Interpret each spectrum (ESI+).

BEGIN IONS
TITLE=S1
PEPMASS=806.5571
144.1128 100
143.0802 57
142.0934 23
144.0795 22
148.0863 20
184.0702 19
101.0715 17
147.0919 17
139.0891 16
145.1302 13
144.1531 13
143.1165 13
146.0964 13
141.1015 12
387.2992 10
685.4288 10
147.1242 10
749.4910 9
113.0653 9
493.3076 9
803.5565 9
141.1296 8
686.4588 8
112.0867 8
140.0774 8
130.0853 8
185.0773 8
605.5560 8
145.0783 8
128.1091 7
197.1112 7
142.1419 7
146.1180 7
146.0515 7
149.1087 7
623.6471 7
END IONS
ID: Small ions: 147.1242 C5H15N4O+, 146.1180 C7H16NO2+, 146.0964 C10H12N+, 101.0715 C4H9N2O+. No formula scored well. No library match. Retention 683 s.

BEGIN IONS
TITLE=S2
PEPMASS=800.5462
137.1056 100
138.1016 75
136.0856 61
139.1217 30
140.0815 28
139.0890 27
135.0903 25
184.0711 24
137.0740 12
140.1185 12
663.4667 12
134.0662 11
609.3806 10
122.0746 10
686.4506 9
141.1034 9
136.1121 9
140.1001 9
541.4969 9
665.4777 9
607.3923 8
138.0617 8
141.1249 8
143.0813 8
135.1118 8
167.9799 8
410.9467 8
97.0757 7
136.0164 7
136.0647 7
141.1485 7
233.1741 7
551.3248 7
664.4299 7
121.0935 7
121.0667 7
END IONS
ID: Small ions: 136.1121 C9H14N+, 135.1118 C5H15N2O2+, 97.0757 C5H9N2+. No formula scored well. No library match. Retention 683 s.

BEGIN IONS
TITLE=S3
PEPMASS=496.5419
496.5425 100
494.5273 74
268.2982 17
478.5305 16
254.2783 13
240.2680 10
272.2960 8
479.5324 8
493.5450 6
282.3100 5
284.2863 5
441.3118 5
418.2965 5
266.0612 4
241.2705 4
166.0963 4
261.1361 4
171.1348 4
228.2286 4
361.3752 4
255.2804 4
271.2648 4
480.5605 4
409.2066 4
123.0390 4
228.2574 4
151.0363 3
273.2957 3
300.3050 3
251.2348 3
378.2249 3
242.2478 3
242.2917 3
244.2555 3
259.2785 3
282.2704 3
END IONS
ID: Composition C33H70NO+; not identified further. Retention 686 s.

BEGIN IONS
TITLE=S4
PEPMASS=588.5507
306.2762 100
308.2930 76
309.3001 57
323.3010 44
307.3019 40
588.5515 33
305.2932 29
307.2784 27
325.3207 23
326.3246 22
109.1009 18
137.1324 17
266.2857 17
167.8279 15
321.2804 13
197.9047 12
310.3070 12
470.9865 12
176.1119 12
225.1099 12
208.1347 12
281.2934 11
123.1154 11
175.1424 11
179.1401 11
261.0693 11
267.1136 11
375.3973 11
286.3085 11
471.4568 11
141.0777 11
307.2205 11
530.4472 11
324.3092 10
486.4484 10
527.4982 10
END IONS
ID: Tentative composition C38H71N2O2+. The selected precursor is its M+1 isotope peak. Retention 693 s.

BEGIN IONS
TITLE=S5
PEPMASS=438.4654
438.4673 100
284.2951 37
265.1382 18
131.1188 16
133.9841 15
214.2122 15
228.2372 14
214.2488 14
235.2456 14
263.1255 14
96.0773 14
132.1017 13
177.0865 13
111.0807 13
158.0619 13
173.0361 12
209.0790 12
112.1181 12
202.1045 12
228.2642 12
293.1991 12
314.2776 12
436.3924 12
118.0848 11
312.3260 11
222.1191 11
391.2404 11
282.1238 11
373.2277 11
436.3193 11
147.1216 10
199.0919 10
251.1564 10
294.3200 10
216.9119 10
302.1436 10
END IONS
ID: Tentative composition C29H60NO+. Much of the strong signal is not assigned to this ion. Retention 694 s.

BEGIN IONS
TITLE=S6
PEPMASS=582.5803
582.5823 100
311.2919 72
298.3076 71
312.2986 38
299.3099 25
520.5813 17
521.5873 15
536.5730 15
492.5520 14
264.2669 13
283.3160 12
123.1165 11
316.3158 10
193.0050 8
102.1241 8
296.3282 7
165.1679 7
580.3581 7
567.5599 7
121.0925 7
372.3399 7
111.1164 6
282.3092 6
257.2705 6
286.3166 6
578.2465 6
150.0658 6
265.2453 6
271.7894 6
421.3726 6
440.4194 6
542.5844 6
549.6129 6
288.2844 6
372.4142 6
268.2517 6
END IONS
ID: Small ions: 123.1165 C9H15+, 111.1164 C8H15+. No formula scored well. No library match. Retention 695 s.

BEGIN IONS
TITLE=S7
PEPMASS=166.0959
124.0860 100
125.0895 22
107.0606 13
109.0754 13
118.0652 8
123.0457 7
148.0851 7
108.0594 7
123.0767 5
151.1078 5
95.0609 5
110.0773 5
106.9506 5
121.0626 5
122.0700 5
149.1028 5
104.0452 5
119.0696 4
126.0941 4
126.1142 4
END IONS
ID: Likely formula C8H11N3O ([M+H]+, ion C8H12N3O+). This scan alone may not settle the call. Retention 703 s.
Annotated peaks: m/z 95.0609 C5H7N2+ (C3H5NO lost); m/z 107.0606 C6H7N2+ (C2H5NO lost); m/z 109.0754 C6H9N2+ (C2H3NO lost); m/z 122.0700 C6H8N3+ (C2H4O lost); m/z 124.0860 C6H10N3+ (C2H2O lost)

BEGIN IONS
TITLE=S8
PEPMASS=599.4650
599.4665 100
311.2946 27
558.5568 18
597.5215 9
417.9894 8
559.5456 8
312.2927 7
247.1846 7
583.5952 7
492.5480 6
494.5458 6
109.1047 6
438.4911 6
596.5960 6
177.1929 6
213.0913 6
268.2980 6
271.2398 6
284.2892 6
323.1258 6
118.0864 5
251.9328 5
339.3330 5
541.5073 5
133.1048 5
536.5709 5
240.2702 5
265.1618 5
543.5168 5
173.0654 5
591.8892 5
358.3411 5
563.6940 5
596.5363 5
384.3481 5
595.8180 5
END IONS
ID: Tentative composition C38H63O5+. Retention 708 s.

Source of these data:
Organism or sample type: Homo sapiens
Instrument: maXis
Sample metadata: dose: pH 8; treatment: culture in medium at set pH; material: cystic fibrosis sputum; clinical group: cystic fibrosis
Project: WinCF pH Experiment Dec 2015
